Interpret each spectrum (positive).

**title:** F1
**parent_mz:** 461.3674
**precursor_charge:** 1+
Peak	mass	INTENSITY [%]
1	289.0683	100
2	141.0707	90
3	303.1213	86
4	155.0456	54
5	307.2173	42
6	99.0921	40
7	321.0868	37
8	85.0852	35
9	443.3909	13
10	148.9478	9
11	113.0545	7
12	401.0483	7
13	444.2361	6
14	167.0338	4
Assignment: Low-mass fragments fit 141.0707 C11H9+, 99.0921 C5H11N2+. tR 5379 s.

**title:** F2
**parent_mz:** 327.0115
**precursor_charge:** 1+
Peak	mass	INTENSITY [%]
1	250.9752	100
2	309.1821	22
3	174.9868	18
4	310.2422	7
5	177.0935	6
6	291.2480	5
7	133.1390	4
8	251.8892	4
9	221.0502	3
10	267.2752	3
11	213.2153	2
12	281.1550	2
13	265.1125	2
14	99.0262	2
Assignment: Tentative composition C9H19Cl3O4P+. A better scan would help confirm this. tR 4771 s.

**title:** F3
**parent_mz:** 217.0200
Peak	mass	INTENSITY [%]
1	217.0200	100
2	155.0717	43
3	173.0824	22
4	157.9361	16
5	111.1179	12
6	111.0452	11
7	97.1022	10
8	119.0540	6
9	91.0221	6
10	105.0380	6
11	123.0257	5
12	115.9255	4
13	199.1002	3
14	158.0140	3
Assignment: Unknown. tR 5109 s.

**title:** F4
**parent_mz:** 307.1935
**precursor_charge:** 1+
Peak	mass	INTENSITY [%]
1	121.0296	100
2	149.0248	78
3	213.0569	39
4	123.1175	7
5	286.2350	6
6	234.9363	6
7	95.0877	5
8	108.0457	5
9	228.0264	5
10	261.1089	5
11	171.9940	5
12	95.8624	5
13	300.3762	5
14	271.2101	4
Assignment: Low-mass fragments fit 123.1175 C9H15+. tR 5041 s.

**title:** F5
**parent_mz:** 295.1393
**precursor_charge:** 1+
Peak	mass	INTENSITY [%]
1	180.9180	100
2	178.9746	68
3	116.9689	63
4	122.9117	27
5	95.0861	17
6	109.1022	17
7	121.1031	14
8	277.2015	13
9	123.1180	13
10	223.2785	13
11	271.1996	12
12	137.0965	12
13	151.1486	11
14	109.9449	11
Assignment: Low-mass fragments fit 123.1180 C9H15+, 121.1031 C9H13+, 95.0861 C7H11+. tR 4807 s.

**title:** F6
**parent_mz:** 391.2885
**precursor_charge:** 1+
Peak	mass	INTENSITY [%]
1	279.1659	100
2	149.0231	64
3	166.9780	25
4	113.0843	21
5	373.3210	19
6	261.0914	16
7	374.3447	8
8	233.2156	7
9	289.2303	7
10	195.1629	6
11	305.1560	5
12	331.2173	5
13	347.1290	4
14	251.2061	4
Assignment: Tentative composition C24H39O4+. Much of the strong signal is not assigned to this ion. tR 4871 s.

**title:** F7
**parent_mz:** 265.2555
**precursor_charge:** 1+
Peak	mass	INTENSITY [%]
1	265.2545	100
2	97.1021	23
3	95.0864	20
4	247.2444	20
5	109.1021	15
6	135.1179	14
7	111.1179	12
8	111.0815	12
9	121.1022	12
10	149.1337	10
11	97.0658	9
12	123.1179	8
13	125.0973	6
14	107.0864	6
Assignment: The ion is C18H33O+. Likely class: Fatty Acyls. tR 4974 s.
Peak assignments: 95.0864 = C7H11+ | 97.0658 = C6H9O+ | 97.1021 = C7H13+ | 107.0864 = C8H11+ | 109.1021 = C8H13+ | 111.0815 = C7H11O+ | 111.1179 = C8H15+ | 121.1022 = C9H13+ | 123.1179 = C9H15+ | 125.0973 = C8H13O+ | 135.1179 = C10H15+ | 149.1337 = C11H17+ | 247.2444 = C18H31+ (loss of H2O) | 265.2545 = precursor

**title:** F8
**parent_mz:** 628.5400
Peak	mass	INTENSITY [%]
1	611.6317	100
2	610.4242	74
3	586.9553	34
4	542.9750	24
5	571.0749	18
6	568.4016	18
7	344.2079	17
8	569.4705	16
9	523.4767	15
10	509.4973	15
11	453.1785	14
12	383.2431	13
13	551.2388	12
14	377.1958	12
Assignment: Likely inorganic or metal-containing ion. A better scan would help confirm this. tR 4993 s.

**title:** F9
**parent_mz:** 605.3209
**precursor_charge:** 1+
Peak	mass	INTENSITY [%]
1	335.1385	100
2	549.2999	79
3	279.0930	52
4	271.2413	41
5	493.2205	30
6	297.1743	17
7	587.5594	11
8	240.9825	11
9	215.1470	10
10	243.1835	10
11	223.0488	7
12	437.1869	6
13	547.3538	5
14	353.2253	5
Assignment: The ion is C33H51O6P2+. A better scan would help confirm this. tR 4855 s.

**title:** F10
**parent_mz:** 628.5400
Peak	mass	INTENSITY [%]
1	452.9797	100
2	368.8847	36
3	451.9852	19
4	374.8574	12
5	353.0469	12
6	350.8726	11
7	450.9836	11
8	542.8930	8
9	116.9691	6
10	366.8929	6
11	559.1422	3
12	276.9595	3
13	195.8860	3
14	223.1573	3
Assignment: Likely inorganic or metal-containing ion. tR 5057 s.

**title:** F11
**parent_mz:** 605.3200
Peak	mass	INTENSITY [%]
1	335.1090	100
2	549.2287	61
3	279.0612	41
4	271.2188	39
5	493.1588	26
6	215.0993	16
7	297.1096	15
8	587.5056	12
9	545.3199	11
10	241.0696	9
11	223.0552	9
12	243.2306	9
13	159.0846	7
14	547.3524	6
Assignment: The ion is C33H51O6P2+. A better scan would help confirm this. Much of the strong signal is not assigned to this ion. tR 5322 s.

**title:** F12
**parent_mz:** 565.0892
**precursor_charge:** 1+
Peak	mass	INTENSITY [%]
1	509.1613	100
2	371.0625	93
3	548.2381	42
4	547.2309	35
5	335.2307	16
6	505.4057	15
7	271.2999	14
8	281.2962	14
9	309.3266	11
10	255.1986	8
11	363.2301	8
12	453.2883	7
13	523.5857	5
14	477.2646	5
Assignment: Tentative composition C16H27N2O16P2+. Much of the strong signal is not assigned to this ion. tR 5394 s.

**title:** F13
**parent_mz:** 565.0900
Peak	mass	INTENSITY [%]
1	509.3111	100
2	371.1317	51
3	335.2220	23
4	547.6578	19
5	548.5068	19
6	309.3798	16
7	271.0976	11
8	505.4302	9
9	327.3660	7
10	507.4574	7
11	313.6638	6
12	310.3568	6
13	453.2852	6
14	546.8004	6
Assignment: Tentative composition C16H27N2O16P2+. Much of the strong signal is not assigned to this ion. tR 4862 s.

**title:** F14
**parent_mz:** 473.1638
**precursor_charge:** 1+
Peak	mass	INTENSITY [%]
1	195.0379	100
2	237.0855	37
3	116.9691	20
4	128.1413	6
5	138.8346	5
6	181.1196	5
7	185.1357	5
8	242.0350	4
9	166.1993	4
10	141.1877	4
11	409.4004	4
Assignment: Formula candidates: C24H24F3N4OS+ (score 0.20, explains 71%). tR 5157 s.

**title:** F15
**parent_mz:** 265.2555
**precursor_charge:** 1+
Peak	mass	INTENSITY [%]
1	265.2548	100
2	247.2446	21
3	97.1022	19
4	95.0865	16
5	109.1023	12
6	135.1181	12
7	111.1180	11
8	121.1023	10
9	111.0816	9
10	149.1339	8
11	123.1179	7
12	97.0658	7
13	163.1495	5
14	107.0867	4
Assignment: The ion is C18H33O+. Likely class: Fatty Acyls. tR 4773 s.
Peak assignments: 95.0865 = C7H11+ | 97.0658 = C6H9O+ | 97.1022 = C7H13+ | 107.0867 = C8H11+ | 109.1023 = C8H13+ | 111.0816 = C7H11O+ | 111.1180 = C8H15+ | 121.1023 = C9H13+ | 123.1179 = C9H15+ | 135.1181 = C10H15+ | 149.1339 = C11H17+ | 163.1495 = C12H19+ | 247.2446 = C18H31+ (loss of H2O) | 265.2548 = precursor

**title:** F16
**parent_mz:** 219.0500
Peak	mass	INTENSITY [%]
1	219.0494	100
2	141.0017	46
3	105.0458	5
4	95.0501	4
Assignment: Likely Diphenylsulfone, O=S(=O)(c1ccccc1)c1ccccc1 or a close isomer (C12H10O2S, [M+H]+). Likely class: Benzene and substituted derivatives. tR 4805 s.
Peak assignments: 95.0501 = C6H7O+ | 141.0017 = C6H5O2S+ (loss of C6H6) | 219.0494 = precursor
Ranked candidates for C12H10O2S [M+H]+: Diphenylsulfone, O=S(=O)(c1ccccc1)c1ccccc1, p=46% | not listed, p=54%

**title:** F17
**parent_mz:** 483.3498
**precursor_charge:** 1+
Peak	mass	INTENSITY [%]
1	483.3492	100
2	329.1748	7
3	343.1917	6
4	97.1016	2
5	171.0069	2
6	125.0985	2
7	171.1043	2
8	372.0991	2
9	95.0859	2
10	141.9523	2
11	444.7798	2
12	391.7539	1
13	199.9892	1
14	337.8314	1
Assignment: Low-mass fragments fit 97.1016 C7H13+, 95.0859 C7H11+. Formula candidates: C24H52O7P+ (score 0.19, explains 47%). tR 4999 s.

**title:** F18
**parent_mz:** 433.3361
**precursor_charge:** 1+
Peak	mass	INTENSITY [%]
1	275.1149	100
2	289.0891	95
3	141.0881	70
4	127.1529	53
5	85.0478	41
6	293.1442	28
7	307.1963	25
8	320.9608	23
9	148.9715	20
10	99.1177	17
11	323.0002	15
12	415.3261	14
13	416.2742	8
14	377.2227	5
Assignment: Mass differences fit H2O to 415.3261. Low-mass fragments fit 99.1177 C7H15+. tR 4755 s.

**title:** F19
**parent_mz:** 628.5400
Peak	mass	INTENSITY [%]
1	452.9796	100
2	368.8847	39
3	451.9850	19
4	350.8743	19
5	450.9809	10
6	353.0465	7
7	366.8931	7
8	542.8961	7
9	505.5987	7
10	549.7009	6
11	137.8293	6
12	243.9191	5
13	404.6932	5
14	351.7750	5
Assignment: Likely inorganic or metal-containing ion. tR 4923 s.

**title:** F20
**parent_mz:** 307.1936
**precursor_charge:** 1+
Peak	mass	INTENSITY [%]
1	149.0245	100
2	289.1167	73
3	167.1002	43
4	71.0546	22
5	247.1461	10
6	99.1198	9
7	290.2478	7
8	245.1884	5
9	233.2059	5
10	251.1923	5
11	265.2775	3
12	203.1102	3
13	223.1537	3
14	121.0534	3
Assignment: Tentative composition C18H27O4+. Much of the strong signal is not assigned to this ion. tR 5259 s.

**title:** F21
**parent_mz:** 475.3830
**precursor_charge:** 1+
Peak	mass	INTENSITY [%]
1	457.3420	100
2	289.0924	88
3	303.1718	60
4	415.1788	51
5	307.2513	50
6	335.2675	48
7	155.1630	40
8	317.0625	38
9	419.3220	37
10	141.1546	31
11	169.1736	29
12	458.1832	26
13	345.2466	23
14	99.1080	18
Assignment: Mass differences fit C4H8 to 419.3220. tR 5299 s.

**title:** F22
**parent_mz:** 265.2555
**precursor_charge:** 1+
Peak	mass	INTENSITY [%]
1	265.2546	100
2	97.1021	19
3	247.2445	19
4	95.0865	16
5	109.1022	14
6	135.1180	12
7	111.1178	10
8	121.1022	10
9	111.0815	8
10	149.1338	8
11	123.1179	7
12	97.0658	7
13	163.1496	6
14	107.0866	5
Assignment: The ion is C18H33O+. Likely class: Fatty Acyls. tR 5066 s.
Peak assignments: 95.0865 = C7H11+ | 97.0658 = C6H9O+ | 97.1021 = C7H13+ | 107.0866 = C8H11+ | 109.1022 = C8H13+ | 111.0815 = C7H11O+ | 111.1178 = C8H15+ | 121.1022 = C9H13+ | 123.1179 = C9H15+ | 135.1180 = C10H15+ | 149.1338 = C11H17+ | 163.1496 = C12H19+ | 247.2445 = C18H31+ (loss of H2O) | 265.2546 = precursor

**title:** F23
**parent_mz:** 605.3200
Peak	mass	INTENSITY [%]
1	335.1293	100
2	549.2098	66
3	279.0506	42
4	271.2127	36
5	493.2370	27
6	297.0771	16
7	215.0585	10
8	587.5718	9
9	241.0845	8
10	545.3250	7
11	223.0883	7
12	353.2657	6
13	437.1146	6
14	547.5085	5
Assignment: The ion is C33H51O6P2+. A better scan would help confirm this. tR 5388 s.

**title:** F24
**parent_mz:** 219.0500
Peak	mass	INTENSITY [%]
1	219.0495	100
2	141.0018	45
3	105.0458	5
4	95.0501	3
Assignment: Likely Diphenylsulfone, O=S(=O)(c1ccccc1)c1ccccc1 or a close isomer (C12H10O2S, [M+H]+). Likely class: Benzene and substituted derivatives. tR 4738 s.
Peak assignments: 95.0501 = C6H7O+ | 141.0018 = C6H5O2S+ (loss of C6H6) | 219.0495 = precursor
Ranked candidates for C12H10O2S [M+H]+: Diphenylsulfone, O=S(=O)(c1ccccc1)c1ccccc1, p=46% | not listed, p=54%

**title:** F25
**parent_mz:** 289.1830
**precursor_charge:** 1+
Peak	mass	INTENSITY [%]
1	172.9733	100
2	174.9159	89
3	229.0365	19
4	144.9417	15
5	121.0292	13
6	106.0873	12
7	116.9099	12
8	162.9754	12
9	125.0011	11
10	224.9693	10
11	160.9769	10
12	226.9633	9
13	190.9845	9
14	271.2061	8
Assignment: No annotation. tR 5397 s.

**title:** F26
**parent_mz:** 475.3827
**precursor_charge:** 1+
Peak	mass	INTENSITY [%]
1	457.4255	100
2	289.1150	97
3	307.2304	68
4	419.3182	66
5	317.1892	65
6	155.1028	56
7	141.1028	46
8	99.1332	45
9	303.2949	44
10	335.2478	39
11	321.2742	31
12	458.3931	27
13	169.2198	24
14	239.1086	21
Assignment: Tentative composition C30H51O4+. Much of the strong signal is not assigned to this ion. tR 5366 s.

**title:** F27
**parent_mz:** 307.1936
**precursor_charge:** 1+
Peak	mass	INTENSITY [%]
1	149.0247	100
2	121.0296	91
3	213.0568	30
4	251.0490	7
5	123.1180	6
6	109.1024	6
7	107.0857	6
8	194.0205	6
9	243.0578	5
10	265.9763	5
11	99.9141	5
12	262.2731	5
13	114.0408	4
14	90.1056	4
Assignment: Low-mass fragments fit 123.1180 C9H15+, 109.1024 C8H13+. Formula candidates: C18H27O4+ (score 0.34, explains 45%). tR 4865 s.

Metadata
Organism: Mus musculus
Mass spectrometer: LTQ Orbitrap Velos
Study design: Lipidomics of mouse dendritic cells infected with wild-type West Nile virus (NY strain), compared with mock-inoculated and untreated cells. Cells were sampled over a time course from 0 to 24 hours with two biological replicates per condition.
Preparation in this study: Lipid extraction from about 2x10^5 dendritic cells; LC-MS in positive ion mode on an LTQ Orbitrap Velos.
Sample metadata: method: lipidomics, positive mode, LTQ Orbitrap Velos; treatment: West Nile virus wild type (WNV-NY); material: dendritic cells; time: 4 h
Data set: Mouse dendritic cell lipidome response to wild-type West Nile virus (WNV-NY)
